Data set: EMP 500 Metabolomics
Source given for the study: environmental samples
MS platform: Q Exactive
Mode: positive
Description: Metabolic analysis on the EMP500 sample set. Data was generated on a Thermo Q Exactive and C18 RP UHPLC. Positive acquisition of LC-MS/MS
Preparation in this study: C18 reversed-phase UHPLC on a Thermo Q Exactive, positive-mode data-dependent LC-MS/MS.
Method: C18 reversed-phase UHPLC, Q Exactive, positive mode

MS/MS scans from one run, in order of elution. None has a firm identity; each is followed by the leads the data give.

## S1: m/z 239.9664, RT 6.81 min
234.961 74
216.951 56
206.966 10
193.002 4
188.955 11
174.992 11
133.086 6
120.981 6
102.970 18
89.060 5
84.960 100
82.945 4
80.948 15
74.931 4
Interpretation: Likely inorganic or metal-containing ion.

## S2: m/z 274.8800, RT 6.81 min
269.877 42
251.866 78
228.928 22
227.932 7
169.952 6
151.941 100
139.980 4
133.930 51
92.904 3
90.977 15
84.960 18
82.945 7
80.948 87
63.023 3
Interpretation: Likely inorganic or metal-containing ion.

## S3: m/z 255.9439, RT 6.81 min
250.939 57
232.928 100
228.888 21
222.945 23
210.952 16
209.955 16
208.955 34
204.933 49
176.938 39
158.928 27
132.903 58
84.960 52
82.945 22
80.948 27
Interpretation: Likely inorganic or metal-containing ion.

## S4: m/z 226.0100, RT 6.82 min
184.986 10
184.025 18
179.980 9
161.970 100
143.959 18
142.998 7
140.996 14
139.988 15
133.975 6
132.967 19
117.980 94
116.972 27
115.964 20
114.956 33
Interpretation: Likely inorganic or metal-containing ion.

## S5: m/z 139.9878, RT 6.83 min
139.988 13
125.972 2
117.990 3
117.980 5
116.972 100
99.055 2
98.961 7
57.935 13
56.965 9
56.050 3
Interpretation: Likely inorganic or metal-containing ion. A better scan would help confirm this.

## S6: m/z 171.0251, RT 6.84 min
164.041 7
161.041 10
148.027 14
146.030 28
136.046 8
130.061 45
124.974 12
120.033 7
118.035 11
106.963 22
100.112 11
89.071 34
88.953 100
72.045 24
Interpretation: No confident formula. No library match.

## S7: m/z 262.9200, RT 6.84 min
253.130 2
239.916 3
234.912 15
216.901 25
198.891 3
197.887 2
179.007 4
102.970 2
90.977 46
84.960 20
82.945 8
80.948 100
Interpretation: Likely inorganic or metal-containing ion.

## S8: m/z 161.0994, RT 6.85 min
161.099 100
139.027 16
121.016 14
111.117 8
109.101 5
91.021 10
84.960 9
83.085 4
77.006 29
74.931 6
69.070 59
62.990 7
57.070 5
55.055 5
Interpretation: C8H17OS+; most likely C8H16OS as [M+H]+. No structure assigned.
Peak assignments: 161.099: precursor | 111.117: C8H15+ (loss of H2OS) | 109.101: C8H13+ (loss of H4OS) | 91.021: C3H7OS+ (loss of C5H10) | 83.085: C6H11+ (loss of C2H6OS) | 77.006: C2H5OS+ (loss of C6H12) | 69.070: C5H9+ (loss of C3H8OS) | 62.990: CH3OS+ (loss of C7H14) | 57.070: C4H9+ (loss of C4H8OS) | 55.055: C4H7+ (loss of C4H10OS)
Ranked candidates for C8H16OS [M+H]+: 0.22 1-sulfinyloctane, CCCCCCCC=S=O | 0.04 3-butyl-1-oxido-2,3,4,5-tetrahydrothiophen-1-ium, CCCCC1CC[S+]([O-])C1 | 0.04 2,4,6-trimethylthiane 1-oxide, CC1CC(C)S(=O)C(C)C1 | 0.70 none of these

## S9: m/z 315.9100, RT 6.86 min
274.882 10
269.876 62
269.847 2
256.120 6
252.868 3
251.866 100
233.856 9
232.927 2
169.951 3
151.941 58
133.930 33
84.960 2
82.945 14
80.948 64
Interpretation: Likely inorganic or metal-containing ion.

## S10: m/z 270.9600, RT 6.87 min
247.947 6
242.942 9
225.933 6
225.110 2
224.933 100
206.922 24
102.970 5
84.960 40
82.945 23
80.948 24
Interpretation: Likely inorganic or metal-containing ion.

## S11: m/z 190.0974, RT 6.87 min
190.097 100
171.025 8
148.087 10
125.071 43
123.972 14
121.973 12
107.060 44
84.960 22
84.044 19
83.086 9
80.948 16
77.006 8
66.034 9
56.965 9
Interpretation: C10H12N3O+; most likely C10H11N3O as [M+H]+. No structure assigned.

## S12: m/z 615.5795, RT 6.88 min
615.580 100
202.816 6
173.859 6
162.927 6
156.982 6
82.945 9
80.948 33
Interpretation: The ion is C38H76N2NaO2+. This ion alone may not settle the call.

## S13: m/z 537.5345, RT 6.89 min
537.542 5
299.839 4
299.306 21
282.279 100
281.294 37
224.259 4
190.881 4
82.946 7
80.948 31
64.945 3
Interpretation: [M+H]+ of C34H68N2O2; probably N-[2-(hexadecanoylamino)ethyl]hexadecanamide, CCCCCCCCCCCCCCCC(=O)NCCNC(=O)CCCCCCCCCCCCCCC or a near isomer. Class: Fatty Acyls.
Peak assignments: 537.542: precursor | 299.306: C18H39N2O+ | 282.279: C18H36NO+
Ranked candidates for C34H68N2O2 [M+H]+: 0.72 N-[2-(hexadecanoylamino)ethyl]hexadecanamide, CCCCCCCCCCCCCCCC(=O)NCCNC(=O)CCCCCCCCCCCCCCC | 0.28 none of these

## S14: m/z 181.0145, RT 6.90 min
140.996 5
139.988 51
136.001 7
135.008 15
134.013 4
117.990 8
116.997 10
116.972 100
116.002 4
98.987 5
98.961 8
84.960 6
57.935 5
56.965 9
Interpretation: Likely inorganic or metal-containing ion. A better scan would help confirm this.

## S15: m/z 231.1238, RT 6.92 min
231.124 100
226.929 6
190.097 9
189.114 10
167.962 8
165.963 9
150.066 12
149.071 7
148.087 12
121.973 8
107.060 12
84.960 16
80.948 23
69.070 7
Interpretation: The ion is C12H15N4O+. A better scan would help confirm this.
